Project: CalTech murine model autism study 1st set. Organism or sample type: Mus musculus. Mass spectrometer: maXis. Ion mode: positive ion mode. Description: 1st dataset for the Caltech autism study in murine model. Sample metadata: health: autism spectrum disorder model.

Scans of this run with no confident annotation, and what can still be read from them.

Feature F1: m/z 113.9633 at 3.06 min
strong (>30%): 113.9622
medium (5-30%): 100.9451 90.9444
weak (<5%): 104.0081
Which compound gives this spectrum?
Likely inorganic or metal-containing ion. Estimated probability 0.80.

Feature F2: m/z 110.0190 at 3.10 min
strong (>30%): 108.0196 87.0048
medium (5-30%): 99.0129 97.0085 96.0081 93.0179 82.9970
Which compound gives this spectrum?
Probably not a sample metabolite as such: magnesium adduct ion, MgC2H7O2Na+. Estimated probability 0.81.

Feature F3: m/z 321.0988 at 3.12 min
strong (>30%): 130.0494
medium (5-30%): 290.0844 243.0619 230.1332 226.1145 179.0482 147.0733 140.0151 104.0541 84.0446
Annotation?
Unknown.

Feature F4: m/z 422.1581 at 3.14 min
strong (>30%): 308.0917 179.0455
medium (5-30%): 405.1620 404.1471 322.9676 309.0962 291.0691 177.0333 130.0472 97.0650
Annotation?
Best ion formula, uncertain: C16H28N3O8S+. A better scan would help confirm this. Estimated probability 0.73.
Peaks:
- 404.1471 C16H26N3O7S+ loss of H2O
- 179.0455 C8H7N2O3+
- 97.0650 C6H9O+

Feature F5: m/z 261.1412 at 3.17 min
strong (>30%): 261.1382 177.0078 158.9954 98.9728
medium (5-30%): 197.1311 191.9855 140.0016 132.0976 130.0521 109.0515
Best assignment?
Precursor loses C5H7NO3 to 132.0976.

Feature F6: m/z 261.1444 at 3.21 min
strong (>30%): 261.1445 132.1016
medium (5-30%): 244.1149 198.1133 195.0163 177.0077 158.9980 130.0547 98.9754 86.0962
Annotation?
[M+H]+ of C11H20N2O5; a weak lead is gamma-Glutamylleucine, CC(C)CC(NC(=O)CCC(N)C(=O)O)C(=O)O or something close to it.

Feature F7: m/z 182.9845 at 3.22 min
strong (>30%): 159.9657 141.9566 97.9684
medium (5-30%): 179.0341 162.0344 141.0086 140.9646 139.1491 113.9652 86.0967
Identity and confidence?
Likely inorganic or metal-containing ion. A better scan would help confirm this. Estimated probability 0.76.

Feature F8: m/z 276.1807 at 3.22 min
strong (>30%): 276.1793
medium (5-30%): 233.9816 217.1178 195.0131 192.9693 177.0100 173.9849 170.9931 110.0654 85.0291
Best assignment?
Composition C13H26NO5+; not identified further. A better scan would help confirm this. Much of the strong signal is not assigned to this ion.

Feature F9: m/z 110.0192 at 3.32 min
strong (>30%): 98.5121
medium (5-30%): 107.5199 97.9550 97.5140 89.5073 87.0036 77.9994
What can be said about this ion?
Probably not a sample metabolite as such: magnesium adduct ion, MgC2H7O2Na+. A better scan would help confirm this. Estimated probability 0.79.

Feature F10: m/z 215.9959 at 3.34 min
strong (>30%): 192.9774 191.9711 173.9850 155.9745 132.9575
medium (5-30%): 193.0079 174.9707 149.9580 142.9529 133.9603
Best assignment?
Likely inorganic or metal-containing ion. Estimated probability 0.80.

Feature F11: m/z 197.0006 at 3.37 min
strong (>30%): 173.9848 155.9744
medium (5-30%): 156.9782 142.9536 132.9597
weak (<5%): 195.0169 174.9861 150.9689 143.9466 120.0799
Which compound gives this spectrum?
Likely inorganic or metal-containing ion. Estimated probability 0.80.

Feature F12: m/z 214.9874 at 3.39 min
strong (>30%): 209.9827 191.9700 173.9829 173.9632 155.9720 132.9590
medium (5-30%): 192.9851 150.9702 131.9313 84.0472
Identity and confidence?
Likely inorganic or metal-containing ion. A better scan would help confirm this. Estimated probability 0.78.

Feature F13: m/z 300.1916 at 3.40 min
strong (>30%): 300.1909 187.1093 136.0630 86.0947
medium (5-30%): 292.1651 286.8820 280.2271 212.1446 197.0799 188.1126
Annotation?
Likely formula C14H25N3O4 ([M+H]+, ion C14H26N3O4+). Estimated probability 0.82.
Peaks:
- 300.1909 precursor
- 197.0799 C10H13O4+
- 187.1093 C11H13N3+•
- 136.0630 C7H8N2O+•
Chance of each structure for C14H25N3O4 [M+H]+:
- 21% Ile-Pro-Ala, CCC(C)C(N)C(=O)N1CCCC1C(=O)NC(C)C(=O)O
- 17% Leu-Pro-Ala, CC(C)CC(N)C(=O)N1CCCC1C(=O)NC(C)C(=O)O
- 62% none of these

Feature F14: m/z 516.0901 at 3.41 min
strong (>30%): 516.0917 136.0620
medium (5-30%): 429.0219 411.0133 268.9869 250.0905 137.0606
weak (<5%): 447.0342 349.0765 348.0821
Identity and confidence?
Likely formula C14H23N5O12P2 ([M+H]+, ion C14H24N5O12P2+). Estimated probability 0.71.
Chance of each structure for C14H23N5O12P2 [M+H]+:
- 50% CC(O)C(O)COP(=O)(O)OP(=O)(O)OCC1OC(n2cnc3c(N)ncnc32)C(O)C1O
- 50% none of these

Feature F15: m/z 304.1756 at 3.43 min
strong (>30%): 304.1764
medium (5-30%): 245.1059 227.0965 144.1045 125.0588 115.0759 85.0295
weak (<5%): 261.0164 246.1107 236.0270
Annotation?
Composition C14H26NO6+; not identified further. A better scan would help confirm this.

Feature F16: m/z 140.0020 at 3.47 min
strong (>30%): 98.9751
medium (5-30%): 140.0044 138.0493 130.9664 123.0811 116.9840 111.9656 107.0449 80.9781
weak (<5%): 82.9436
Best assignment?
Best ion formula, uncertain: C2H6NO4S+. The call may need more than this one scan. Estimated probability 0.67.
Peaks:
- 98.9751 H3O4S+ loss of C2H3N

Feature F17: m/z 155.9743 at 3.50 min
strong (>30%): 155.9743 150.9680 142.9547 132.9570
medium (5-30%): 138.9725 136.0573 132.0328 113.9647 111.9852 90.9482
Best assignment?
Likely inorganic or metal-containing ion. Estimated probability 0.80.

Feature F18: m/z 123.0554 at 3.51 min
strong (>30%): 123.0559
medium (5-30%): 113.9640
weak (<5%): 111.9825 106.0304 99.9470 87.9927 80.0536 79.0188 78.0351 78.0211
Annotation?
Best ion formula, uncertain: C6H7N2O+.

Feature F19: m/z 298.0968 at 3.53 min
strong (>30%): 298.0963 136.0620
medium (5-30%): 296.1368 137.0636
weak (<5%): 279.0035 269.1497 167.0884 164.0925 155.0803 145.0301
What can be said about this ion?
Tentatively 5'-methylthioadenosine, CSCC1OC(n2cnc3c(N)ncnc32)C(O)C1O (C11H15N5O3S, [M+H]+). Estimated probability 0.58.
Peaks:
- 136.0620 C5H6N5+
Chance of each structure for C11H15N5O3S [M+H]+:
- 58% 5'-methylthioadenosine, CSCC1OC(n2cnc3c(N)ncnc32)C(O)C1O
- 9% CSC1C(O)C(CO)OC1n1cnc2c(N)ncnc21
- 33% none of these

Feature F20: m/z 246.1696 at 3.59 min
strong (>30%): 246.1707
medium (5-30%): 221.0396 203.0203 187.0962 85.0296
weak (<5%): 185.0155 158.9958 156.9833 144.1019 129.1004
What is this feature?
Best ion formula, uncertain: C12H24NO4+.

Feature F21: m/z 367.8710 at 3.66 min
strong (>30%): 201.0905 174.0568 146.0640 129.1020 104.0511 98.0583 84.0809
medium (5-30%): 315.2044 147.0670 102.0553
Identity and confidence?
No confident match or formula.

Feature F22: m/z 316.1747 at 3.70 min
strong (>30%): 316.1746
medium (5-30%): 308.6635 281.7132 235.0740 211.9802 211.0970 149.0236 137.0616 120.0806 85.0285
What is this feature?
Best ion formula, uncertain: C15H26NO6+. The call may need more than this one scan.

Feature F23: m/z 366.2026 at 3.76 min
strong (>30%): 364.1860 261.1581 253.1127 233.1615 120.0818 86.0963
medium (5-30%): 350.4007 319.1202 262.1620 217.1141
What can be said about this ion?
Likely formula C18H27N3O5 ([M+H]+, ion C18H28N3O5+).

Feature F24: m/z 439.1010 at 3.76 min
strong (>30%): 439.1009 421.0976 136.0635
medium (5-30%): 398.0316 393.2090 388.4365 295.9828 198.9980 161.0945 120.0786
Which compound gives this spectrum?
Best ion formula, uncertain: C21H20NaO9+. The call may need more than this one scan. Much of the strong signal is not assigned to this ion.

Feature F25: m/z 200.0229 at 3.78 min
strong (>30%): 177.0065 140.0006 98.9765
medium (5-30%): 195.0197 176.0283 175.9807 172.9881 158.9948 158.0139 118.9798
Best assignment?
Probably not a sample metabolite as such: calcium adduct ion, CaC6H10NO4+. Estimated probability 0.97.

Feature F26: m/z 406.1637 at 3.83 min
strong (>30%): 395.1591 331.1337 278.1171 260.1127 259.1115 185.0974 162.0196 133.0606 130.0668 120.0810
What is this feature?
No annotation.

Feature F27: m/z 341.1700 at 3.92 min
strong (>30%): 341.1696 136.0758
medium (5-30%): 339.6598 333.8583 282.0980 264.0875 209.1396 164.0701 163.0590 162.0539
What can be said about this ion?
No confident match or formula.

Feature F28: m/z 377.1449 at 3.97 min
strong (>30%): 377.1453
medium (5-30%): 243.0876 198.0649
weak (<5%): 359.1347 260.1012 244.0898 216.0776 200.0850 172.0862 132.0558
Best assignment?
Tentatively Riboflavin, Cc1cc2nc3c(=O)[nH]c(=O)nc-3n(CC(O)C(O)C(O)CO)c2cc1C (C17H20N4O6, [M+H]+). Estimated probability 0.66.
Peaks:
- 377.1453 precursor
- 359.1347 C17H19N4O5+ loss of H2O
- 260.1012 C13H14N3O3+
- 243.0876 C12H11N4O2+
- 198.0649 C11H8N3O+
- 172.0862 C10H10N3+
- 132.0558 C7H6N3+
Chance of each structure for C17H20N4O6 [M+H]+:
- 66% Riboflavin, Cc1cc2nc3c(=O)[nH]c(=O)nc-3n(CC(O)C(O)C(O)CO)c2cc1C
- 34% none of these

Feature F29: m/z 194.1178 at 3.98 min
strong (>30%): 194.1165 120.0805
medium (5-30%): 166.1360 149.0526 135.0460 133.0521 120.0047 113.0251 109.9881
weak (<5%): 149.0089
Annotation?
Likely formula C11H15NO2 ([M+H]+, ion C11H16NO2+). Estimated probability 0.85.
Peaks:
- 194.1165 precursor
- 133.0521 C8H7NO+•
- 120.0805 C8H10N+ loss of C3H6O2
Chance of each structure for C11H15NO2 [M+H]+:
- 9% COCCc1ccc(NC(C)=O)cc1 (in silico)
- 8% Ethyl L-phenylalanate, CCOC(=O)C(N)Cc1ccccc1
- 83% none of these

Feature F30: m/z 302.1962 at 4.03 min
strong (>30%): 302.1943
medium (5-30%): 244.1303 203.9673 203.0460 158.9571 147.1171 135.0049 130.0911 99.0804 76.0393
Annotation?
Best ion formula, uncertain: C15H28NO5+. A better scan would help confirm this.

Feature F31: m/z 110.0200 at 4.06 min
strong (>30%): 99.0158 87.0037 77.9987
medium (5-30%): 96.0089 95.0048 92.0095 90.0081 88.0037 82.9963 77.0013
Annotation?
Probably not a sample metabolite as such: magnesium adduct ion, MgC2H4N3O+. A better scan would help confirm this. Estimated probability 0.90.

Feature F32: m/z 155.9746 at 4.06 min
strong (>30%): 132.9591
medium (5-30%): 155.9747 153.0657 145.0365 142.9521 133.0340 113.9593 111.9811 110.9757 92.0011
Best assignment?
Likely inorganic or metal-containing ion. A better scan would help confirm this. Estimated probability 0.71.

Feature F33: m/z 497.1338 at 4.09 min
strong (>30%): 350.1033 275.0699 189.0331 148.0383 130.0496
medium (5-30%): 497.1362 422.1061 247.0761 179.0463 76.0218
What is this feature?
Likely formula C20H24N4O9S ([M+H]+, ion C20H25N4O9S+). Estimated probability 0.77.
Peaks:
- 497.1362 precursor
- 350.1033 C17H20NO5S+
- 148.0383 C8H6NO2+
- 130.0496 C5H8NO3+
- 76.0218 C2H6NS+

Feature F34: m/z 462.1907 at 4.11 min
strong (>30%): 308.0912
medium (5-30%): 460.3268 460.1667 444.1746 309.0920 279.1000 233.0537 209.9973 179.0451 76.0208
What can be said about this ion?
Best ion formula, uncertain: C19H32N3O8S+. A better scan would help confirm this. Estimated probability 0.77.
Peaks:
- 233.0537 C11H9N2O4+
- 179.0451 C8H7N2O3+
- 76.0208 C2H6NS+
